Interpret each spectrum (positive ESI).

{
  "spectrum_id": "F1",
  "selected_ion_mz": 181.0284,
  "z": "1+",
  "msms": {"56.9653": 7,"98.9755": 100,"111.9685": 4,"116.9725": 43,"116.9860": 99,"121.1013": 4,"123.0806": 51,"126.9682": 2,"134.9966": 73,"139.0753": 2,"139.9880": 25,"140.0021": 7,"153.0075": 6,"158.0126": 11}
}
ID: Reads as inorganic or metal-containing ion. RT = 479 s

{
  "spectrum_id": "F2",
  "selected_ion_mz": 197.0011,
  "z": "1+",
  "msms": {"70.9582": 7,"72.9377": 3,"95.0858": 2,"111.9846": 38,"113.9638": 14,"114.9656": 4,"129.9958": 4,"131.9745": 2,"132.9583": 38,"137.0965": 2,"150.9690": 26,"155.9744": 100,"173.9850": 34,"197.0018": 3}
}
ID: Reads as inorganic or metal-containing ion. RT = 589 s

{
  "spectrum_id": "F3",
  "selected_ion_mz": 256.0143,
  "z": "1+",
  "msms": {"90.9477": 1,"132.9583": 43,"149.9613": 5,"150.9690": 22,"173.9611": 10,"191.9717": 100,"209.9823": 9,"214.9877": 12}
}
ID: Reads as inorganic or metal-containing ion. RT = 517 s

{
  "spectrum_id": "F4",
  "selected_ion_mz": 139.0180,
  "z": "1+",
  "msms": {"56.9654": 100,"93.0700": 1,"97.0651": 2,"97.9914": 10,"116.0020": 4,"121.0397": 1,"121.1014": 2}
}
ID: Probably not a sample metabolite as such: calcium adduct ion, CaC4H7N2O+. RT = 645 s

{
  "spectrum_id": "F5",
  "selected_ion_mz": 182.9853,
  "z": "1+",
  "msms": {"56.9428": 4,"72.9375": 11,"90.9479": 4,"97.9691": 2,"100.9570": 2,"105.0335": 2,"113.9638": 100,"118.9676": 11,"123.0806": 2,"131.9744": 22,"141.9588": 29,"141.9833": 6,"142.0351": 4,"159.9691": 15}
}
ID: Reads as inorganic or metal-containing ion. RT = 895 s

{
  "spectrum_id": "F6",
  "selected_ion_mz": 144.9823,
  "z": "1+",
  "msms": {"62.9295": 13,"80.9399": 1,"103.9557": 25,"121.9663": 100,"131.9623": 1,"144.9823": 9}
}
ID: Reads as inorganic or metal-containing ion. RT = 817 s

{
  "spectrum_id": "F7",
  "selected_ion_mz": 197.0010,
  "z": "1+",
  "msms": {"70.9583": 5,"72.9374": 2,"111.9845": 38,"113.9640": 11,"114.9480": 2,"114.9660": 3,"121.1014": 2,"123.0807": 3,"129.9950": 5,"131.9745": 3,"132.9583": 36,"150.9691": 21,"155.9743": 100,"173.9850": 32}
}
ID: Reads as inorganic or metal-containing ion. RT = 543 s

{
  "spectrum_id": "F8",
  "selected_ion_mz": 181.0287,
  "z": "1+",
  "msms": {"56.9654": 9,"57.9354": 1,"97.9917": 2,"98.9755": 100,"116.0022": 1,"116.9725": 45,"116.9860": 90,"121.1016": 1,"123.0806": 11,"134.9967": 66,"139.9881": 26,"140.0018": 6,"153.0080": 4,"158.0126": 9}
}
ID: Reads as inorganic or metal-containing ion. RT = 632 s

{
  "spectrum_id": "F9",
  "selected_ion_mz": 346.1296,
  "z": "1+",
  "msms": {"163.0995": [12, "C10H13NO+•"],"178.0863": [7, "C10H12NO2+"],"199.0992": 8,"204.1026": [9, "C12H14NO2+"],"216.1021": [11, "C13H14NO2+"],"227.0943": [14, "C14H13NO2+•"],"272.0921": [29, "C15H14NO4+ (loss of C3H6O2)"],"283.0843": 10,"290.1027": [24, "C15H16NO5+ (loss of C3H4O)"],"300.0873": [100, "C16H14NO5+ (loss of C2H6O)"],"313.1314": 44,"318.0977": [93, "C16H16NO6+ (loss of C2H4)"],"318.1343": [29, "C17H20NO5+ (loss of CO)"],"346.1291": [28, "C18H20NO6+ precursor"]}
}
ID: Ion formula probably C18H20NO6+. RT = 656 s

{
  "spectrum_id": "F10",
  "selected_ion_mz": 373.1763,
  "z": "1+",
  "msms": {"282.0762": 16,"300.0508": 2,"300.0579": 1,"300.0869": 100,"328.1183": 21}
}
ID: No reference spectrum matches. Formula candidates: C20H25N2O5+ (69% of fragment height). Top candidate: [M+H]+ of C20H24N2O5. Under C20H25N2O5+: main product ions: 328.1183 C18H18NO5+, 300.0869 C16H14NO5+. Precursor loses C2H7N to 328.1183. RT = 550 s

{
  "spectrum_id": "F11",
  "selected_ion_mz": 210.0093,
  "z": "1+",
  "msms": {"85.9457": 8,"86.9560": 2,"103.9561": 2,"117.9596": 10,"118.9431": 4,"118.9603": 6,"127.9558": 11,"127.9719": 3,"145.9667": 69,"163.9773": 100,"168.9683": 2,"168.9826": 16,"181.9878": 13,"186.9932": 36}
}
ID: Reads as inorganic or metal-containing ion. RT = 867 s

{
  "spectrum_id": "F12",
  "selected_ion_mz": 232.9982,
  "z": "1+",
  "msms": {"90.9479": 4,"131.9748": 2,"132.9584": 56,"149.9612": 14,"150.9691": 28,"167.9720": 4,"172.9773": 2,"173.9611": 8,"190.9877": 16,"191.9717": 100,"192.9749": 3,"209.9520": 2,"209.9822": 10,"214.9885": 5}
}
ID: Reads as inorganic or metal-containing ion. RT = 898 s

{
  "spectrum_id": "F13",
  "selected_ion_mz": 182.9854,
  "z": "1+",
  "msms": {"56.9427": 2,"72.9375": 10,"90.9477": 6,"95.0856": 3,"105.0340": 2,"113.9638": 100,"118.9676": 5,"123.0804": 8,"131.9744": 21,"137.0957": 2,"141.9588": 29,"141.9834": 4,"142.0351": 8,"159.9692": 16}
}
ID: Reads as inorganic or metal-containing ion. RT = 336 s

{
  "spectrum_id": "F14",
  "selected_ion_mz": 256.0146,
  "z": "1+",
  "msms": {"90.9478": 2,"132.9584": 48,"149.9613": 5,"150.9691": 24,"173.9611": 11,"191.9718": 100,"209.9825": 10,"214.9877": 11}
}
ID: Reads as inorganic or metal-containing ion. RT = 494 s

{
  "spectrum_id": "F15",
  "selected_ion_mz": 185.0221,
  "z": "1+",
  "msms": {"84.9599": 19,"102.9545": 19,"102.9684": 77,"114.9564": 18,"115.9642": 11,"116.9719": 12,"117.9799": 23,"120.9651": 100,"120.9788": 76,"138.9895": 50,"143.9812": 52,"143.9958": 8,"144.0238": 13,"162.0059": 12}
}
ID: Reads as inorganic or metal-containing ion. RT = 861 s

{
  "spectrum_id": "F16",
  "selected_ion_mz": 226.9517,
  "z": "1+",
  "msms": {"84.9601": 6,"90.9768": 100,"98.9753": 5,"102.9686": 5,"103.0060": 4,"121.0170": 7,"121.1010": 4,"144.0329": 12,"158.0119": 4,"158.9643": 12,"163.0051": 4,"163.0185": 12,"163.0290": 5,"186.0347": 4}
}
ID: Reads as inorganic or metal-containing ion. RT = 856 s

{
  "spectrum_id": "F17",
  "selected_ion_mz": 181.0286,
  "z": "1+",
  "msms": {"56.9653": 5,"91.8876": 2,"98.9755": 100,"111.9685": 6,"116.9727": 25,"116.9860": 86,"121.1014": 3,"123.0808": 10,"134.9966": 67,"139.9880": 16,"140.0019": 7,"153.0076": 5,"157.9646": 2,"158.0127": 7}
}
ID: Reads as inorganic or metal-containing ion. RT = 392 s

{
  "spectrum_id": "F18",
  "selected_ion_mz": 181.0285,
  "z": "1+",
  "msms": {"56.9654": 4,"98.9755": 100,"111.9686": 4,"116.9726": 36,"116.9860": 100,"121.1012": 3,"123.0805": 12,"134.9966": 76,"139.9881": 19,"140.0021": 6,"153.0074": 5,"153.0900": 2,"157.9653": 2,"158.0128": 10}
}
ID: Reads as inorganic or metal-containing ion. RT = 433 s

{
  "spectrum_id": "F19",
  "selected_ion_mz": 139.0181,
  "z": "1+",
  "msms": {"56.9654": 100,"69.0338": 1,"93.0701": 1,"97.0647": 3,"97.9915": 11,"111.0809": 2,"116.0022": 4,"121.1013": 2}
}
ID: Probably not a sample metabolite as such: calcium adduct ion, CaC4H7N2O+. RT = 675 s

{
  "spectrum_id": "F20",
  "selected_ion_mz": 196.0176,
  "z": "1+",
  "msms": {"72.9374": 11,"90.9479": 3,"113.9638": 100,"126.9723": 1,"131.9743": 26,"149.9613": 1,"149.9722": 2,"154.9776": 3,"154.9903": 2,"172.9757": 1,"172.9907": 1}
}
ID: Reads as inorganic or metal-containing ion. RT = 895 s

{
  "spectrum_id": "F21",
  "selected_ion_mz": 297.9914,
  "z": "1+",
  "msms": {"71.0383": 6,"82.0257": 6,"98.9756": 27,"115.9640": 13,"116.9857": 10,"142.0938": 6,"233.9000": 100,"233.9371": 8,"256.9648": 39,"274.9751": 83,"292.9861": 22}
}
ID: Reads as inorganic or metal-containing ion. RT = 859 s

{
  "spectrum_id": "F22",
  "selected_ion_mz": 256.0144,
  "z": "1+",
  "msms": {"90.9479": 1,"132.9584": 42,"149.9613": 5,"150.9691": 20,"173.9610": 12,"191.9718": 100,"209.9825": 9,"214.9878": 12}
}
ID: Reads as inorganic or metal-containing ion. RT = 545 s

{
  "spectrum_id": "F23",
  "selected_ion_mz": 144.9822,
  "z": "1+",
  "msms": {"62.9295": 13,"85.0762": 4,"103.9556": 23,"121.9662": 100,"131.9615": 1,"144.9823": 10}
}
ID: Reads as inorganic or metal-containing ion. RT = 743 s

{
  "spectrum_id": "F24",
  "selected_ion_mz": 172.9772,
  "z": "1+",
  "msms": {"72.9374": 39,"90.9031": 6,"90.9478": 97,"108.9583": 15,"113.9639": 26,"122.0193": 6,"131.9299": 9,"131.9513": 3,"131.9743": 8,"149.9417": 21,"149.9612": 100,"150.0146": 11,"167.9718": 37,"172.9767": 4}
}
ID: Reads as inorganic or metal-containing ion. RT = 901 s

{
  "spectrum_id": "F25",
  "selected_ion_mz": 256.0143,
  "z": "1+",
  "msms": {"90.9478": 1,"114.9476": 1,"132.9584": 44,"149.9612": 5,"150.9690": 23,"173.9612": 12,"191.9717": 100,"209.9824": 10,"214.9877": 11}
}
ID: Reads as inorganic or metal-containing ion. RT = 407 s

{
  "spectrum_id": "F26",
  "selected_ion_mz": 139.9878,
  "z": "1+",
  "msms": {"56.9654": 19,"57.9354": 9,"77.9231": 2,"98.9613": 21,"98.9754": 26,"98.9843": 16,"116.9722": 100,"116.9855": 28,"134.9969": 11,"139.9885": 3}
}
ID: Reads as inorganic or metal-containing ion. RT = 554 s

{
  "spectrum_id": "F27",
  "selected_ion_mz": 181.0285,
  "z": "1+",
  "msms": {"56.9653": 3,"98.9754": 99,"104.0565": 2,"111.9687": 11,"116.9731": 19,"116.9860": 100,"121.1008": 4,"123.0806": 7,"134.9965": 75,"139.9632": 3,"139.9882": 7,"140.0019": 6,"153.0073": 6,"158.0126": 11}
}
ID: Reads as inorganic or metal-containing ion. RT = 351 s

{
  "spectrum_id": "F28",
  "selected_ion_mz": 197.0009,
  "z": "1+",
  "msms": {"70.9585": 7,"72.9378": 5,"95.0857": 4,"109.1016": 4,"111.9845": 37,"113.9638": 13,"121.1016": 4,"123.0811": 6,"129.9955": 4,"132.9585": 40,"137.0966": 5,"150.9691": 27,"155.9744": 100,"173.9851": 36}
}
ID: Reads as inorganic or metal-containing ion. RT = 652 s

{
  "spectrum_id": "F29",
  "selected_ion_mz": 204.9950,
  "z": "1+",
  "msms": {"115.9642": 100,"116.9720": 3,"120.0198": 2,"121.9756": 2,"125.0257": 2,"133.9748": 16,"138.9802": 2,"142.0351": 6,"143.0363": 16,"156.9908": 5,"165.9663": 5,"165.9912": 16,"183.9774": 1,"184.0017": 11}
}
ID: Reads as inorganic or metal-containing ion. A better scan would help confirm this. RT = 858 s

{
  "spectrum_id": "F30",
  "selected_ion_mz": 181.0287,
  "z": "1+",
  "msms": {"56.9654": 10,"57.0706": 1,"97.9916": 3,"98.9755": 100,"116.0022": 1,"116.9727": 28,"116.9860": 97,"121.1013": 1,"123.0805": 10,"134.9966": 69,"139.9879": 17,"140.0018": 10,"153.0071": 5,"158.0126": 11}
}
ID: Reads as inorganic or metal-containing ion. RT = 685 s

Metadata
MS platform: Q Exactive
Sample metadata: run type: pooled QC; method: C18 reverse phase, positive mode, Q Exactive
Study: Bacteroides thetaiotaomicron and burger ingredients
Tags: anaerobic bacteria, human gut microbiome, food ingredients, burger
